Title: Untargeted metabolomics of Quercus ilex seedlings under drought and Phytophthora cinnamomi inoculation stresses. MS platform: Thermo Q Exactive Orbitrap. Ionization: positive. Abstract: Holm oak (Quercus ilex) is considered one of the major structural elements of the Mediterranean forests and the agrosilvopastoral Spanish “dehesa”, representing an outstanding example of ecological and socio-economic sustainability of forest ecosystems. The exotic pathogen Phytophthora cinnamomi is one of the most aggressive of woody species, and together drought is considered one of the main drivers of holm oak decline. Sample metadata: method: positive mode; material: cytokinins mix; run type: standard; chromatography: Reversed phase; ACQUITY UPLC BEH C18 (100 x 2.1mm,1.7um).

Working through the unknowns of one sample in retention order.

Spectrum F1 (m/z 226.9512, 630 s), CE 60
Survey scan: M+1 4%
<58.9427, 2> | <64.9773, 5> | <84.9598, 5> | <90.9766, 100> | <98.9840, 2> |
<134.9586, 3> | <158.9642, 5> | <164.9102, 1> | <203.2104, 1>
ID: Reads as inorganic or metal-containing ion. (p = 0.80)

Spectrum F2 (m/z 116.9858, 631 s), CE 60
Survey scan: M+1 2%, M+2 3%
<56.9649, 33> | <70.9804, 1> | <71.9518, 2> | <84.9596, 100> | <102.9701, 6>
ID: Reads as inorganic or metal-containing ion. (p = 0.80)

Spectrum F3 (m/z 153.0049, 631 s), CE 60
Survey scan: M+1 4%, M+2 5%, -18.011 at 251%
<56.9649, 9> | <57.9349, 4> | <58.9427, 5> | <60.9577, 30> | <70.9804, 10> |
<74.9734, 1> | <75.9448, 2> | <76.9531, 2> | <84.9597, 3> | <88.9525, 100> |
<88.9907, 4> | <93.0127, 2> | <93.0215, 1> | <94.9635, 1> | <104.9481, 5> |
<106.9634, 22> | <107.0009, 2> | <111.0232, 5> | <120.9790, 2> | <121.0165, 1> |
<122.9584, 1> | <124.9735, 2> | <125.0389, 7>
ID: Reads as inorganic or metal-containing ion. (p = 0.80)

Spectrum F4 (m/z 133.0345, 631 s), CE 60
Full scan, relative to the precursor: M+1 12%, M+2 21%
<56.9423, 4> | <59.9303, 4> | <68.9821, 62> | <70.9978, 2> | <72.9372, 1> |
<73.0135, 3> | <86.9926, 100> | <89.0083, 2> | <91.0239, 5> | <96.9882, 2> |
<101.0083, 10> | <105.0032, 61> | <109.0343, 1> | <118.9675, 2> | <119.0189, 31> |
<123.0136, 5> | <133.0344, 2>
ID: Probably not a sample metabolite as such: magnesium adduct ion, MgC3H9O4+. (p = 0.97)

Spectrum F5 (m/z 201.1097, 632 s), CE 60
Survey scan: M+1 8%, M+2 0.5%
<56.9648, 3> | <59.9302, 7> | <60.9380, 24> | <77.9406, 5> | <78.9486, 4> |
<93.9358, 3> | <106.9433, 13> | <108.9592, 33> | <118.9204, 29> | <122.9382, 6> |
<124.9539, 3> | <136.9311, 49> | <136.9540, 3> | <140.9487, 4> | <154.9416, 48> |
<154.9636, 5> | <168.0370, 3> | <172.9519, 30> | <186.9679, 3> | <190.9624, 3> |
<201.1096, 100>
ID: Reads as inorganic or metal-containing ion. (p = 0.80)

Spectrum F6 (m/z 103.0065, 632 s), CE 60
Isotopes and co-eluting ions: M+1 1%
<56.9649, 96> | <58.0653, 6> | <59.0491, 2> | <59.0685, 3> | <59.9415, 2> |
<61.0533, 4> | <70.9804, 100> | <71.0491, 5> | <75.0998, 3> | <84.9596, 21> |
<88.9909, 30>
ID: Probably not a sample metabolite as such: calcium adduct ion, CaC2H7O2+. (p = 0.87)

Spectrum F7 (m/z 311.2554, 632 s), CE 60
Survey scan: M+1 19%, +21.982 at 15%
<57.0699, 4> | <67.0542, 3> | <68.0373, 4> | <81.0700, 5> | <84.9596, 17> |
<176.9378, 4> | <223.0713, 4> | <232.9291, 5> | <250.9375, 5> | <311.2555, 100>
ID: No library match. No formula scored well.

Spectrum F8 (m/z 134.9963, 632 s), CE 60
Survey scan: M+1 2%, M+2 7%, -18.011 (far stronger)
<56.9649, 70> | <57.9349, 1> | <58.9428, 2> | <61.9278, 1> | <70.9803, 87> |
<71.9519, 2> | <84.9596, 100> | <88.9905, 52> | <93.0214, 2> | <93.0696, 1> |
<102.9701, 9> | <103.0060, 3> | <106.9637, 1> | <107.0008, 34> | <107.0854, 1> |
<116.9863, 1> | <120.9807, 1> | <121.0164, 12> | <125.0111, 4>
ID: Probably not a sample metabolite as such: calcium adduct ion, CaC2H7O4+. (p = 0.78)

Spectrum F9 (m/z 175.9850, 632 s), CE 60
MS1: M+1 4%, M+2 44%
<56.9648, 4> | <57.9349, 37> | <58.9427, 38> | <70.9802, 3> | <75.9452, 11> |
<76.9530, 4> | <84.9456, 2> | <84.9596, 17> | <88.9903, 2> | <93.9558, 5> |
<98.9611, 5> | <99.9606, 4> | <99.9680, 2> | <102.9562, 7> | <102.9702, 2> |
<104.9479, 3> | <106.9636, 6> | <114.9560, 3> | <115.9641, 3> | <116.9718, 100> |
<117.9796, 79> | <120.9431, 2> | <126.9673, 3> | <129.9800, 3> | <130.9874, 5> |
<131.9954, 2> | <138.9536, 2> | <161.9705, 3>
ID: Reads as inorganic or metal-containing ion. (p = 0.80)

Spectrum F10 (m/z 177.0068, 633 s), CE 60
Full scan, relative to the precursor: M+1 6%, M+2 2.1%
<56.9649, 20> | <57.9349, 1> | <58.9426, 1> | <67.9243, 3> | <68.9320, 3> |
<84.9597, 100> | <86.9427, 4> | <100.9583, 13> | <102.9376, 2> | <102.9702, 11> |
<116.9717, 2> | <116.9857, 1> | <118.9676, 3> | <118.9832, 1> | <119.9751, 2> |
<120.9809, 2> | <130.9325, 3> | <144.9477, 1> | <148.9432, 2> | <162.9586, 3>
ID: Reads as inorganic or metal-containing ion. (p = 0.80)

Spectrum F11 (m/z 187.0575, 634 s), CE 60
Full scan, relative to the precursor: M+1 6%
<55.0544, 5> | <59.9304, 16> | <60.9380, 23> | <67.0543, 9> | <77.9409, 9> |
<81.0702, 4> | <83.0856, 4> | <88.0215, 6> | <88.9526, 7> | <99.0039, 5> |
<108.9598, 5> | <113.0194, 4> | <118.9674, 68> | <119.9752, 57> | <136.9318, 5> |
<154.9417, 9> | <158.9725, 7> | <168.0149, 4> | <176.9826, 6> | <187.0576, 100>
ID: Reads as inorganic or metal-containing ion. (p = 0.80)

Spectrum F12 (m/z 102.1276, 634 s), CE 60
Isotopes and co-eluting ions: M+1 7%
<56.9650, 2> | <57.0700, 6> C4H9+ | <58.0652, 13> C3H8N+ | <59.0492, 9> | <60.0526, 9> |
<61.0286, 1> | <69.0697, 1> | <70.0650, 2> | <70.0731, 3> | <70.9804, 2> |
<72.0807, 4> C4H10N+ | <74.0600, 1> | <74.0963, 18> C4H12N+ | <88.9908, 1> | <102.1277, 100> precursor
ID: [M+H]+ of C6H15N; best candidate, uncertain: Triethylamine, CCN(CC)CC. (p = 0.62).
Chance of each structure for C6H15N [M+H]+: Triethylamine, CCN(CC)CC 62%; none of these 38%

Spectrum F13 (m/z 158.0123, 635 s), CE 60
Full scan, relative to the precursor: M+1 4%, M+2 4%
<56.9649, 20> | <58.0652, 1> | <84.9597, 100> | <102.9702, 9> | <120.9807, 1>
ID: Reads as inorganic or metal-containing ion. (p = 0.80)

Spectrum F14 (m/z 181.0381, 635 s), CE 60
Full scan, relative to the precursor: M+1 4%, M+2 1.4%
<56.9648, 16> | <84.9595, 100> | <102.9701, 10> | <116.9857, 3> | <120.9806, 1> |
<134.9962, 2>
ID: Reads as inorganic or metal-containing ion. (p = 0.80)

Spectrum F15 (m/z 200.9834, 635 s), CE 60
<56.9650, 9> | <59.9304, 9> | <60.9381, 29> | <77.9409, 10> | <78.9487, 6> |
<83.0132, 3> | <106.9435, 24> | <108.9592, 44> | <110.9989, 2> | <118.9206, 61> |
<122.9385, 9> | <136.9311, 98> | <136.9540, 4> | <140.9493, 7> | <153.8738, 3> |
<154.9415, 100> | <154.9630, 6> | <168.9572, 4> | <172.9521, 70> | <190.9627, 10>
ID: Reads as inorganic or metal-containing ion. (p = 0.80) The spectrum may be mixed.

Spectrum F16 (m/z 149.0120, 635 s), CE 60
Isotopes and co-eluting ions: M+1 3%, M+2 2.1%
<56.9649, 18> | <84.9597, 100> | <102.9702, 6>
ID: Probably not a sample metabolite as such: calcium adduct ion, CaC3H9O4+. (p = 0.96)

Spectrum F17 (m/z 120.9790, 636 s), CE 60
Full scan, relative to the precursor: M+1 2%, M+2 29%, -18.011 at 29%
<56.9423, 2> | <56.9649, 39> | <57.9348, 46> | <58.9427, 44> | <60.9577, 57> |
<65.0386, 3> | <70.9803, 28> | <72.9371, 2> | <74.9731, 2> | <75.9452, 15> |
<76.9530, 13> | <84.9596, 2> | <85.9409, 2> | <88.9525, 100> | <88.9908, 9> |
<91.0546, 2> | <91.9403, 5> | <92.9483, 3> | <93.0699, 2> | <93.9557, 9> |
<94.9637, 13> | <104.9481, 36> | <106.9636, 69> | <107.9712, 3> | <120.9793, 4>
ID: Reads as inorganic or metal-containing ion. (p = 0.80)

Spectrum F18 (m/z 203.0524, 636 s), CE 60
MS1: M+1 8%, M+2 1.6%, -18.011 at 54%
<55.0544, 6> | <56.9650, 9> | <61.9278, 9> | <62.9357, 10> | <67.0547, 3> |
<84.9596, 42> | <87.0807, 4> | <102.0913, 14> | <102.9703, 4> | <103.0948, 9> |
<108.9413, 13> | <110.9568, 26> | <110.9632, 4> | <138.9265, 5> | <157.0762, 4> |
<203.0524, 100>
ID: Probably not a sample metabolite as such: calcium adduct ion, CaC6H15N2OS+. (p = 0.62)

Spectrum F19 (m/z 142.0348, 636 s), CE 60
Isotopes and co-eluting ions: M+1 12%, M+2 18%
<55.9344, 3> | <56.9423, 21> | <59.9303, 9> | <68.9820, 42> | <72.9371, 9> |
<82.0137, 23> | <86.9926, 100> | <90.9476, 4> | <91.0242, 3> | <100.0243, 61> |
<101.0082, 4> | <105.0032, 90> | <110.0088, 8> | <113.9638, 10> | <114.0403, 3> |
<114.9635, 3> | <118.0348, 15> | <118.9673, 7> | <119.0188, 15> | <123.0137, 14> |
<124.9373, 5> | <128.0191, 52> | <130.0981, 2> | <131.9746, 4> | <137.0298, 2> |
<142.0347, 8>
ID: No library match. No formula scored well. Losses from the precursor: C2H2O to 100.0243, C2H4O2 to 82.0137.
